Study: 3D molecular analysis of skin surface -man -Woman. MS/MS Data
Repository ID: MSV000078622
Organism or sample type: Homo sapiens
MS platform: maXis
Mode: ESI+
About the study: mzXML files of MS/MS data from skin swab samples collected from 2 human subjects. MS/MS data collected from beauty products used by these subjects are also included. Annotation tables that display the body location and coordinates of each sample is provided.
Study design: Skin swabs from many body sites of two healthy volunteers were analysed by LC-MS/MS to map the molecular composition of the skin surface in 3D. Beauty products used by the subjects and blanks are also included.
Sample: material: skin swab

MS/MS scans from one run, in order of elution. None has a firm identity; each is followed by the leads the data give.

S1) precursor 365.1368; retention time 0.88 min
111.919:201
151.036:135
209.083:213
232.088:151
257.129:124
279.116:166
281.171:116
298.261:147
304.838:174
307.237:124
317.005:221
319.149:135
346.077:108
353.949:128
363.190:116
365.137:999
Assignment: The ion is C20H22NaO5+. Another ion of the same compound would help confirm this.

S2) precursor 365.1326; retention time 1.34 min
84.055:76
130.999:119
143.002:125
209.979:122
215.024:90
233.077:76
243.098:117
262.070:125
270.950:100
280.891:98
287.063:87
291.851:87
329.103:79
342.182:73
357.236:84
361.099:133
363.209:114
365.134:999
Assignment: Ion formula probably C20H22NaO5+. Another ion of the same compound would help confirm this.

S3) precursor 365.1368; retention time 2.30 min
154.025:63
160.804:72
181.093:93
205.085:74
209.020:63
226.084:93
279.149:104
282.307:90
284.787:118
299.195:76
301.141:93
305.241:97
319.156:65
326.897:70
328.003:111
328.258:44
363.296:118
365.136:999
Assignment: Ion formula probably C20H22NaO5+. Another ion of the same compound would help confirm this.

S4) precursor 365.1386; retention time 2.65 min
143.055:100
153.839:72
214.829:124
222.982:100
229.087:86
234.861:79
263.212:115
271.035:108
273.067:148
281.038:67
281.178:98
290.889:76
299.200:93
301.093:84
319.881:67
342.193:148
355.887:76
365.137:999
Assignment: The ion is C20H22NaO5+. Another ion of the same compound would help confirm this.

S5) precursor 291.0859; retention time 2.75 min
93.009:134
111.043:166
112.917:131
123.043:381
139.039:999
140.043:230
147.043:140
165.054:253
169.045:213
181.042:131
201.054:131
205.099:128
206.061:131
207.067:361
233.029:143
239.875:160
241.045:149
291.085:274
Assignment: [M+H]+ of C15H14O6; best candidate, uncertain: epicatechin, Oc1cc(O)c2c(c1)OC(c1ccc(O)c(O)c1)C(O)C2. Much of the strong signal is not assigned to this ion.

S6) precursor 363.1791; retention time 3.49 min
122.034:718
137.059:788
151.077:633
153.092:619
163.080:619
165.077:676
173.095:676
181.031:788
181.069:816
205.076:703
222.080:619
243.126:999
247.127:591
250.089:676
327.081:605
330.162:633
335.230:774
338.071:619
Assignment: Ion formula probably C20H27O6+. A better scan would help confirm this. Much of the strong signal is not assigned to this ion.

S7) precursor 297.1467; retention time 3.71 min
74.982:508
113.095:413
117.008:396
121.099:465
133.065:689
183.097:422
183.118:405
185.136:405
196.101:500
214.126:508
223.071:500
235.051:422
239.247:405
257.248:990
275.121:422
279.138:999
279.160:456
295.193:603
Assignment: Ion formula probably C14H21N2O5+. This spectrum alone may not be enough to confirm it. Much of the strong signal is not assigned to this ion.

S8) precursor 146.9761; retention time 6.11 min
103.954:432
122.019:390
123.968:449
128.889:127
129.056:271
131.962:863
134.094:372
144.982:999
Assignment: Reads as inorganic or metal-containing ion. Confidence 0.65.

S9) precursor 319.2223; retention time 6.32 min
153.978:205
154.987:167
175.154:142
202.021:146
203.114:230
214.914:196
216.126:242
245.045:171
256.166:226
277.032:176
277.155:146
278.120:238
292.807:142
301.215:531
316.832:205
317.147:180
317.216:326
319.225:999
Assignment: Ion formula probably C18H32NaO3+. Another ion of the same compound would help confirm this. Much of the strong signal is not assigned to this ion.

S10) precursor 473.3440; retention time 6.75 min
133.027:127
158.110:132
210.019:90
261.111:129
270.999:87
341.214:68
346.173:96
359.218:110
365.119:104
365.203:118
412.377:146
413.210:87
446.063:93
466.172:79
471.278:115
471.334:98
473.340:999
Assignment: Ion formula probably C24H50NaO7+. Another ion of the same compound would help confirm this.

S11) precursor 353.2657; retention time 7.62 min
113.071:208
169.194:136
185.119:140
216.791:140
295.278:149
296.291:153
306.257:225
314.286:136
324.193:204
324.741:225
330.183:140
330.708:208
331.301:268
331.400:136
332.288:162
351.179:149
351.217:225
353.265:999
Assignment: Ion formula probably C19H38NaO4+. Another ion of the same compound would help confirm this. Much of the strong signal is not assigned to this ion.

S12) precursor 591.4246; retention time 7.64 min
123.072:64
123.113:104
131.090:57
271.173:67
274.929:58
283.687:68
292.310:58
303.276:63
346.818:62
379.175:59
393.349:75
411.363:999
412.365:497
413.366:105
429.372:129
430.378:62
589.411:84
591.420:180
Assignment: Ion formula probably C35H59O7+. Confidence 0.78.
Peak assignments: 379.175: C20H27O7+; 393.349: C29H45+; 411.363: C29H47O+; 429.372: C29H49O2+; 591.420: precursor

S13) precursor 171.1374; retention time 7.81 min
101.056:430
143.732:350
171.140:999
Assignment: Ion formula probably C10H19O2+. May be an in-source fragment.

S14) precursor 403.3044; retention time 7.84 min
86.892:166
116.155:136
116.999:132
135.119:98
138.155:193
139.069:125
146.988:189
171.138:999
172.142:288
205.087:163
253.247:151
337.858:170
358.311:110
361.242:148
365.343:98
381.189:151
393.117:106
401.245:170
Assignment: Ion formula probably C22H43O6+. Another ion of the same compound would help confirm this. Much of the strong signal is not assigned to this ion.

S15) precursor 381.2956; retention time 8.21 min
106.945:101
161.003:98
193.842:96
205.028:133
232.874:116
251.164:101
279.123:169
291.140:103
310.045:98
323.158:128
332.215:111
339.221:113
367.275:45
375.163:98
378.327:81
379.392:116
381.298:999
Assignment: Ion formula probably C21H42NaO4+. Another ion of the same compound would help confirm this.

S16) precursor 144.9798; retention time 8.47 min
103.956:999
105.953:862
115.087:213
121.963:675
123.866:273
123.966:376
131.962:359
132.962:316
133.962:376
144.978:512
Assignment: Reads as inorganic or metal-containing ion. Confidence 0.80.

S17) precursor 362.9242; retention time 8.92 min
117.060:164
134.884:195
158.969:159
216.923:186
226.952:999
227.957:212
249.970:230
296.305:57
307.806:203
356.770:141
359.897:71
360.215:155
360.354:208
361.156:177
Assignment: Reads as inorganic or metal-containing ion. Confidence 0.65.

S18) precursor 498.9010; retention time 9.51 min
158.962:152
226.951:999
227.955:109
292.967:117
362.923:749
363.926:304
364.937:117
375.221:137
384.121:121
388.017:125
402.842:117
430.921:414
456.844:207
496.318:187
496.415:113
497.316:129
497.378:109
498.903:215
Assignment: Reads as inorganic or metal-containing ion. A better scan would help confirm this. Confidence 0.69.

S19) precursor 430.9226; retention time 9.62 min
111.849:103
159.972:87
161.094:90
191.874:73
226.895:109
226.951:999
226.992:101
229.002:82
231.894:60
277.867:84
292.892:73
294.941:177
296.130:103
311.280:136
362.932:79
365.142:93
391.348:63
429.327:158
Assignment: Reads as inorganic or metal-containing ion. Confidence 0.65.

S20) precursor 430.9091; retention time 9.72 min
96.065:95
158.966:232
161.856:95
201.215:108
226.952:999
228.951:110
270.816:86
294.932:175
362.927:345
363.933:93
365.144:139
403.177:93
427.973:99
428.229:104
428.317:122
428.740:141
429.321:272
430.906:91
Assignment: Reads as inorganic or metal-containing ion. A better scan would help confirm this. Confidence 0.67.

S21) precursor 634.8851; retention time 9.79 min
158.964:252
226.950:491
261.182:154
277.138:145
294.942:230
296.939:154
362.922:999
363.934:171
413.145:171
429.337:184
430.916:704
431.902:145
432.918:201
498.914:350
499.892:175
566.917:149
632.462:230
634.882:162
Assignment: Reads as inorganic or metal-containing ion. Confidence 0.65.

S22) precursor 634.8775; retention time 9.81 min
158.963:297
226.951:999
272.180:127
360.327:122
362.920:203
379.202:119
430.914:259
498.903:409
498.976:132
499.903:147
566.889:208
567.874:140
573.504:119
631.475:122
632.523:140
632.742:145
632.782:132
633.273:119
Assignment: Reads as inorganic or metal-containing ion. Confidence 0.65.

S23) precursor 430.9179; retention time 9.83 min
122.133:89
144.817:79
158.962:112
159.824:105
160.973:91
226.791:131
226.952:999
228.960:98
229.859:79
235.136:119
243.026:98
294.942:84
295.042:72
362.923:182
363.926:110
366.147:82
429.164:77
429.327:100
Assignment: Reads as inorganic or metal-containing ion. Confidence 0.65.

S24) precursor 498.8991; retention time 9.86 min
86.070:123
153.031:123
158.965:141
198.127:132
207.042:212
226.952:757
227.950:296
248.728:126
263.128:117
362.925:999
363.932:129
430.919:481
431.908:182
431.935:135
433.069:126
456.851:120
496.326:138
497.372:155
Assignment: Reads as inorganic or metal-containing ion. Confidence 0.65.

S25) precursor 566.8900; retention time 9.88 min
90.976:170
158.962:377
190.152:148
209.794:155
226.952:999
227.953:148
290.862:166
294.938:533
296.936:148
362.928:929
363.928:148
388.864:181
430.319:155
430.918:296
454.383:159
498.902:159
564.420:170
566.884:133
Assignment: Reads as inorganic or metal-containing ion. Confidence 0.80.

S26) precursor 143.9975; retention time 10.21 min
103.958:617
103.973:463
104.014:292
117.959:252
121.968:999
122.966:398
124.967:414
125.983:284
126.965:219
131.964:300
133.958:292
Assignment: Reads as inorganic or metal-containing ion. Confidence 0.65.
